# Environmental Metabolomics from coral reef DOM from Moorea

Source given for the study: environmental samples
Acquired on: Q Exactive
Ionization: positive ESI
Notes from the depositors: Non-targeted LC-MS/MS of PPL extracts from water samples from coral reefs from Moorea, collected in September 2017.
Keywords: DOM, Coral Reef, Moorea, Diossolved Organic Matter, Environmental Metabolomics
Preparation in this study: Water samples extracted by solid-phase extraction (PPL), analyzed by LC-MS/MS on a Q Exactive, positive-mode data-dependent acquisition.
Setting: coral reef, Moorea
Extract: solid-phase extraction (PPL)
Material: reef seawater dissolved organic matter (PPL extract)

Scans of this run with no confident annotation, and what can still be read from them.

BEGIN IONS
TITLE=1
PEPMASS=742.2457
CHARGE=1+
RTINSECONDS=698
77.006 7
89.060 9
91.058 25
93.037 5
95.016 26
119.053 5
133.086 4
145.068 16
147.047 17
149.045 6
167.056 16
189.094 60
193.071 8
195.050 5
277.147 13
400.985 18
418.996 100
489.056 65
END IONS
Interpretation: Low-mass fragments fit 149.045 C5H9O5+, 89.060 C4H9O2+.

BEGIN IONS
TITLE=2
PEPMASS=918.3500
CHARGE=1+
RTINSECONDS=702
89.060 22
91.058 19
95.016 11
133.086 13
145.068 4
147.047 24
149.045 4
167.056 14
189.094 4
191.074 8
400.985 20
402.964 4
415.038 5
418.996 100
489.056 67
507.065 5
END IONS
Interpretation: Low-mass fragments fit 133.086 C6H13O3+, 89.060 C4H9O2+. Commonly read as 89.060 (polyethylene glycol unit), though other structures fit.

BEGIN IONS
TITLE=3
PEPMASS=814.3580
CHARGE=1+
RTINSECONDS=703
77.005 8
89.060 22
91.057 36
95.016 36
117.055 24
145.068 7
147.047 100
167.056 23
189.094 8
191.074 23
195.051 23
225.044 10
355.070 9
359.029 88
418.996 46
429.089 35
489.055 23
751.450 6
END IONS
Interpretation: Low-mass fragments fit 117.055 C5H9O3+, 89.060 C4H9O2+. Commonly read as 89.060 (polyethylene glycol unit), though other structures fit.

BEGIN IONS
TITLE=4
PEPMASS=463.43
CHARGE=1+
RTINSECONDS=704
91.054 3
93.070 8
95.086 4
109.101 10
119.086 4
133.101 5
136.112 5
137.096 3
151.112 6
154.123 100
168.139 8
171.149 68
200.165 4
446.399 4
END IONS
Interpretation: Low-mass fragments fit 171.149 C9H19N2O+, 168.139 C10H18NO+, 154.123 C9H16NO+, 151.112 C10H15O+, 109.101 C8H13+, 93.070 C7H9+.

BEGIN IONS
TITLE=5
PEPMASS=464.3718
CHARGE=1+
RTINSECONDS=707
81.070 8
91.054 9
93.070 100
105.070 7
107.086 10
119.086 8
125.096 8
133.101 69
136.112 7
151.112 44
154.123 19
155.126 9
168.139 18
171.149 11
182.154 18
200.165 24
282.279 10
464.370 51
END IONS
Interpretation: Low-mass fragments fit 171.149 C9H19N2O+, 168.139 C10H18NO+, 154.123 C9H16NO+, 151.112 C10H15O+, 136.112 C9H14N+, 133.101 C10H13+, 125.096 C8H13O+, 119.086 C9H11+, 107.086 C8H11+, 105.070 C8H9+, 93.070 C7H9+, 91.054 C7H7+, 81.070 C6H9+.

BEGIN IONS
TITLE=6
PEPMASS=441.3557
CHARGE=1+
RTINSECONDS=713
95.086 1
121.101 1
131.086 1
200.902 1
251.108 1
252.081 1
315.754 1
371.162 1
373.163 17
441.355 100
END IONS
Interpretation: Low-mass fragments fit 131.086 C10H11+, 121.101 C9H13+, 95.086 C7H11+.

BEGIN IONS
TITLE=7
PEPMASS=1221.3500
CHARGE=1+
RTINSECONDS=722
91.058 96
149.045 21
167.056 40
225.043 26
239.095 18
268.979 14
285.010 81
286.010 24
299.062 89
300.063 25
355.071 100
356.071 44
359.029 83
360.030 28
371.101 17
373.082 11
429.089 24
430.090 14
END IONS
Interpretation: Reads as siloxane background ion. (p = 0.95)

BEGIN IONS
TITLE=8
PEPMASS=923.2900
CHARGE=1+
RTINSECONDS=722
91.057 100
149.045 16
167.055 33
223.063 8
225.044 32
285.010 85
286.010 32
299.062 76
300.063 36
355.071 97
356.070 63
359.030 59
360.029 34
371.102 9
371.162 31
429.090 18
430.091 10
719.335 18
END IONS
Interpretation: Reads as siloxane background ion. (p = 0.95)

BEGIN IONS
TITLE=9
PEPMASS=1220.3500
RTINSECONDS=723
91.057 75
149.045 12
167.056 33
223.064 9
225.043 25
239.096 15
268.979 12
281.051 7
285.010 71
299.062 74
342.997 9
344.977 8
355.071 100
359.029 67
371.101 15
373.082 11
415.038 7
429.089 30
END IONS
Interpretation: Reads as siloxane background ion. (p = 0.95)

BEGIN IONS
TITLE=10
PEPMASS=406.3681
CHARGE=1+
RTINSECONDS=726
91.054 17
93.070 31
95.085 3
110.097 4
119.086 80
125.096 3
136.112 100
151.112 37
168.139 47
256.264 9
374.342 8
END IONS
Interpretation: Low-mass fragments fit 168.139 C10H18NO+, 151.112 C10H15O+, 136.112 C9H14N+, 119.086 C9H11+, 93.070 C7H9+, 91.054 C7H7+. Commonly read as 91.054 (benzyl or tropylium), though other structures fit.

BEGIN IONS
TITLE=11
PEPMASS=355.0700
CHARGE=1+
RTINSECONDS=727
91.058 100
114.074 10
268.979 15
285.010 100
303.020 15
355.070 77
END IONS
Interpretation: Reads as siloxane background ion. (p = 0.95)

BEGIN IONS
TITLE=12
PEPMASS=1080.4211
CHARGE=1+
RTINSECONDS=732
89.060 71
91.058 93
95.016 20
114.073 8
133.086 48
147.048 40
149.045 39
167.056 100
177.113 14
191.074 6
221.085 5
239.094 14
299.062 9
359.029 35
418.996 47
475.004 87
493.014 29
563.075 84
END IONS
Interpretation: Low-mass fragments fit 149.045 C5H9O5+, 133.086 C6H13O3+, 89.060 C4H9O2+. Commonly read as 133.086 (polyethylene glycol unit), 89.060 (polyethylene glycol unit), though other structures fit.

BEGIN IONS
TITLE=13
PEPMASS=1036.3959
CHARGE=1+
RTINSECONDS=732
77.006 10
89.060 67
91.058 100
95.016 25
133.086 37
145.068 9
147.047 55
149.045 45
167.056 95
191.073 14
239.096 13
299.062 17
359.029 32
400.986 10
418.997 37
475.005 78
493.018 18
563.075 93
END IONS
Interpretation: Low-mass fragments fit 133.086 C6H13O3+, 89.060 C4H9O2+. Commonly read as 133.086 (polyethylene glycol unit), 89.060 (polyethylene glycol unit), though other structures fit.

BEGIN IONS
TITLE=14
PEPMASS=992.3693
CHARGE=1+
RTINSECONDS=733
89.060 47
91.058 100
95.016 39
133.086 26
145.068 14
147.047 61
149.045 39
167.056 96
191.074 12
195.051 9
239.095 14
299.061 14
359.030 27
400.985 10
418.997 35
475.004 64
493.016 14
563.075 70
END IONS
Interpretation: Low-mass fragments fit 133.086 C6H13O3+, 89.060 C4H9O2+. Commonly read as 133.086 (polyethylene glycol unit), 89.060 (polyethylene glycol unit), though other structures fit.

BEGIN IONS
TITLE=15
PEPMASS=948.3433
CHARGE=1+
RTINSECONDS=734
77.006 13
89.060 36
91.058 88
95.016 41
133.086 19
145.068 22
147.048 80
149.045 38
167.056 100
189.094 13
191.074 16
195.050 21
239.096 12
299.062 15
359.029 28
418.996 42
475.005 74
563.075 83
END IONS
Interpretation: Low-mass fragments fit 133.086 C6H13O3+, 89.060 C4H9O2+. Commonly read as 133.086 (polyethylene glycol unit), 89.060 (polyethylene glycol unit), though other structures fit.

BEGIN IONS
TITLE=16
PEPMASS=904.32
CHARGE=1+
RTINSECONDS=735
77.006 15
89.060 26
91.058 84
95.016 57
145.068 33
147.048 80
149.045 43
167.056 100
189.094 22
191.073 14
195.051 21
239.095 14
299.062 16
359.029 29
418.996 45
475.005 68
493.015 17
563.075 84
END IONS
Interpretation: Low-mass fragments fit 149.045 C5H9O5+, 89.060 C4H9O2+. Commonly read as 89.060 (polyethylene glycol unit), though other structures fit.

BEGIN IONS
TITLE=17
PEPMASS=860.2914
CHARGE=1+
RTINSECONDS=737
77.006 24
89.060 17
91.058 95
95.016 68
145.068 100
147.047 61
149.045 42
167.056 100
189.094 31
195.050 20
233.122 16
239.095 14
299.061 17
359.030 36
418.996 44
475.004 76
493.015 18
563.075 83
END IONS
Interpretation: Low-mass fragments fit 149.045 C5H9O5+, 89.060 C4H9O2+. Commonly read as 89.060 (polyethylene glycol unit), though other structures fit.

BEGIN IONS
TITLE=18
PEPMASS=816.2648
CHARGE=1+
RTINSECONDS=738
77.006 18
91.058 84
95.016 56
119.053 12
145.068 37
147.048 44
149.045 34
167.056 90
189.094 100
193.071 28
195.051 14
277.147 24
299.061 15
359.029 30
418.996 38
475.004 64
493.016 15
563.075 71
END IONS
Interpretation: Low-mass fragments fit 149.045 C5H9O5+.

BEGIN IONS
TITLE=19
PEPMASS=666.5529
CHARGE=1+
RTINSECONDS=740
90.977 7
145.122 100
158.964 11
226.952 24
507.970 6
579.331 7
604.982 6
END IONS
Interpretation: Low-mass fragments fit 145.122 C8H17O2+.

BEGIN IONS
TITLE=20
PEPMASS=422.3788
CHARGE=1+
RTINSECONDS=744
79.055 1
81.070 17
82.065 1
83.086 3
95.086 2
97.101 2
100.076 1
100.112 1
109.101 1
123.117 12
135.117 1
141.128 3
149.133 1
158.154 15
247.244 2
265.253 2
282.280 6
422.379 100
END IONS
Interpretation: Low-mass fragments fit 158.154 C9H20NO+, 141.128 C9H17O+, 135.117 C10H15+, 123.117 C9H15+, 109.101 C8H13+, 97.101 C7H13+, 95.086 C7H11+, 83.086 C6H11+, 81.070 C6H9+.

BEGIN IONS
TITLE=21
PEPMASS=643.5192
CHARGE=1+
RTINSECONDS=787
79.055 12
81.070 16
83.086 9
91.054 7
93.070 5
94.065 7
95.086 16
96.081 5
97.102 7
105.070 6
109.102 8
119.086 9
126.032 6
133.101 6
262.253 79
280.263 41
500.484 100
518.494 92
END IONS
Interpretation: Low-mass fragments fit 133.101 C10H13+, 119.086 C9H11+, 109.102 C8H13+, 105.070 C8H9+, 97.102 C7H13+, 96.081 C6H10N+, 95.086 C7H11+, 94.065 C6H8N+, 91.054 C7H7+, 83.086 C6H11+, 81.070 C6H9+, 79.055 C6H7+.
